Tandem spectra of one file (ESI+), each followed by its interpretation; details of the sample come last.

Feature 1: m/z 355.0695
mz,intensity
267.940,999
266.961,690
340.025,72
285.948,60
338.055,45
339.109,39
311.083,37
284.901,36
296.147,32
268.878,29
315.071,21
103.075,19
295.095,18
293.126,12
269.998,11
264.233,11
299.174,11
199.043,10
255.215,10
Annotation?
Likely siloxane background ion. This scan alone may not settle the call. Elutes at 1426 s.

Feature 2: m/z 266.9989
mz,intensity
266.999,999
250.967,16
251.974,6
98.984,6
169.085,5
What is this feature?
Likely inorganic or metal-containing ion. Elutes at 1427 s.

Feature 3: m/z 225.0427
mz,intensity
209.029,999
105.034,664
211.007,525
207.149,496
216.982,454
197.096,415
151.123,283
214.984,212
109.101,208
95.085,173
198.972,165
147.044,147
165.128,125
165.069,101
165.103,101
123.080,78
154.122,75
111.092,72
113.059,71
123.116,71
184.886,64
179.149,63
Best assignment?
Not annotated. Elutes at 1447 s.

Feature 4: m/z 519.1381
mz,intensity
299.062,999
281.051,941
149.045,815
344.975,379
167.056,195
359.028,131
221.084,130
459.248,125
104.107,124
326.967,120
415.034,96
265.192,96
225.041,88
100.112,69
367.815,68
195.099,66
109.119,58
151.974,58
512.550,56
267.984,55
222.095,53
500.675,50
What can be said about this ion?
Fragments with one fitting formula: 104.107 C5H14NO+, 100.112 C6H14N+. Elutes at 1425 s.

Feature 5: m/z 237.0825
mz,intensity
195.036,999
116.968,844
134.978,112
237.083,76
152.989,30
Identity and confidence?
Probably not a sample metabolite as such: calcium adduct ion, CaC8H21O3S+. Elutes at 1413 s.

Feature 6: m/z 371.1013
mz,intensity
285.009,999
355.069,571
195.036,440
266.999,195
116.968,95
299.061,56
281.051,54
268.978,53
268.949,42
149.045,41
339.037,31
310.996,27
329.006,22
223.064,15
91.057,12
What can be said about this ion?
Likely siloxane background ion. Elutes at 1450 s.

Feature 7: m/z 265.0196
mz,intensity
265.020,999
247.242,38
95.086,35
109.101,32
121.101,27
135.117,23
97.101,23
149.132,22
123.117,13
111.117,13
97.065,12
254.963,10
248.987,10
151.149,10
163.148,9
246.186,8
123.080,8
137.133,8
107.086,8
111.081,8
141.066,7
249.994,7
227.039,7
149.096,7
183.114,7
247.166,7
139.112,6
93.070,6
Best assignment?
Unassigned. Elutes at 1439 s.

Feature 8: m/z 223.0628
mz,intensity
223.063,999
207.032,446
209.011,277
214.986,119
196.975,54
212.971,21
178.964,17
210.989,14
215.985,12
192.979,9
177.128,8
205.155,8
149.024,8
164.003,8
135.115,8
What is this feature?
Likely siloxane background ion. Elutes at 1430 s.

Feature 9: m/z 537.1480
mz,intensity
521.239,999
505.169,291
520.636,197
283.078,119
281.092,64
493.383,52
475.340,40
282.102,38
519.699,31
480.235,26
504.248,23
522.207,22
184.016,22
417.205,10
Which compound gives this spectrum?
Likely siloxane background ion. This scan alone may not settle the call. Elutes at 1425 s.

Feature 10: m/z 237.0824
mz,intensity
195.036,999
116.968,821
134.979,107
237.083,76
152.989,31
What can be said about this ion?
Probably not a sample metabolite as such: calcium adduct ion, CaC8H21O3S+. Elutes at 1474 s.

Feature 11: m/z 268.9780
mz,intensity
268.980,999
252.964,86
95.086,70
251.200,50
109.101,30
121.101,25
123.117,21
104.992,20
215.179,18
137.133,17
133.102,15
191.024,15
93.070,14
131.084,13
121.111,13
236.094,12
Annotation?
Not annotated. Elutes at 1421 s.

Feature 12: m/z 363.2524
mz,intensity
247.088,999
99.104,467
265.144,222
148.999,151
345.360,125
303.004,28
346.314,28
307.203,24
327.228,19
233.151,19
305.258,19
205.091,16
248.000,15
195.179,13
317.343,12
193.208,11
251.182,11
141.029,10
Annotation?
Ion formula C22H35O4+; adduct and structure open. This scan alone may not settle the call. Some main peaks are unassigned, so the spectrum may be mixed. Elutes at 1479 s.

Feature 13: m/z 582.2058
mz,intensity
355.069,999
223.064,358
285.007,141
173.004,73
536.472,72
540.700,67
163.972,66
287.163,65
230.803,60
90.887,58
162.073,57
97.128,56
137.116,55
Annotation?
Likely siloxane background ion. Elutes at 1423 s.

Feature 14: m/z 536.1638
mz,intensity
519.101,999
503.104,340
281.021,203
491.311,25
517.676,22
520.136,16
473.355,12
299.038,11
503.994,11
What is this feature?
Likely siloxane background ion. This scan alone may not settle the call. Elutes at 1472 s.

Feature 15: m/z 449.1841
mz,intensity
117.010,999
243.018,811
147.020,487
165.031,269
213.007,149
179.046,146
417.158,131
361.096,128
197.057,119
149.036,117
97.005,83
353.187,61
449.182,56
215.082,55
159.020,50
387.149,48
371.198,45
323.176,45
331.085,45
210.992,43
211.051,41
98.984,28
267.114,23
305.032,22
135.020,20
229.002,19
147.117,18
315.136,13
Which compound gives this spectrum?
Tentative composition C20H35O7P2+. Elutes at 1475 s.
Assigned peaks: 449.182 = precursor; 417.158 = C19H31O6P2+ (CH4O lost); 387.149 = C18H29O5P2+ (C2H6O2 lost); 361.096 = C15H23O6P2+ (C5H12O lost); 353.187 = C19H30O4P+ (CH5O3P lost); 331.085 = C14H21O5P2+ (C6H14O2 lost); 323.176 = C18H28O3P+ (C2H7O4P lost); 243.018 = C6H13O6P2+; 215.082 = C10H16O3P+; 213.007 = C5H11O5P2+; 211.051 = C10H12O3P+; 210.992 = C5H9O5P2+; 179.046 = C6H12O4P+; 165.031 = C5H10O4P+; 159.020 = C6H8O3P+; 149.036 = C5H10O3P+; 147.020 = C5H8O3P+; 97.005 = CH6O3P+

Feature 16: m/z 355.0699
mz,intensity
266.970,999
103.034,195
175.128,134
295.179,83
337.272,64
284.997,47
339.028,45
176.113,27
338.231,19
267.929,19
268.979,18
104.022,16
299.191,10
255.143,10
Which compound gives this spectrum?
Likely siloxane background ion. This scan alone may not settle the call. Elutes at 1451 s.

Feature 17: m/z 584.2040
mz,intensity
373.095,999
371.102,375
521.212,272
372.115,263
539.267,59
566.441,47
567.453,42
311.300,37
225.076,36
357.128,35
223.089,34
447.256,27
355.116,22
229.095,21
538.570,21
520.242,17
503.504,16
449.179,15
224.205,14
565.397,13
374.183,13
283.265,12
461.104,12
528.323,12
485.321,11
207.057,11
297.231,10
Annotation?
Formula candidates: C29H34N3O8S+ (71% of fragment height). Elutes at 1477 s.

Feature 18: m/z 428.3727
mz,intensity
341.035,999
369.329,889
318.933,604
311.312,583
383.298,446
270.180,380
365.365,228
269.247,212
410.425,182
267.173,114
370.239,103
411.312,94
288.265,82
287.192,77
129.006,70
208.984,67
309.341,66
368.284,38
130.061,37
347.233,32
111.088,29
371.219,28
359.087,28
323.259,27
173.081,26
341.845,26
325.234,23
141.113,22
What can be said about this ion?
Tentative composition C25H50NO4+. Some main peaks are unassigned, so the spectrum may be mixed. Elutes at 1462 s.

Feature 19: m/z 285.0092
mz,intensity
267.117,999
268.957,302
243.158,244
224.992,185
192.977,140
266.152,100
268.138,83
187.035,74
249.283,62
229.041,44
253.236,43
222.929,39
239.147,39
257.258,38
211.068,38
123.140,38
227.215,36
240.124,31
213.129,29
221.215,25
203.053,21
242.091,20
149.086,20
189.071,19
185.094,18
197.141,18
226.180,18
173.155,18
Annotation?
Likely inorganic or metal-containing ion. This scan alone may not settle the call. Elutes at 1435 s.

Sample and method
Organism or sample type: Mus musculus
Instrument: LTQ Orbitrap Velos Pro
Study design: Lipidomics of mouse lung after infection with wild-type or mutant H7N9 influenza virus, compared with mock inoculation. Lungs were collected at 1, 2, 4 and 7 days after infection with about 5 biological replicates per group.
Material: lung
Method: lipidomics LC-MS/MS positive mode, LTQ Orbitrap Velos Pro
Time: 2 days
Study: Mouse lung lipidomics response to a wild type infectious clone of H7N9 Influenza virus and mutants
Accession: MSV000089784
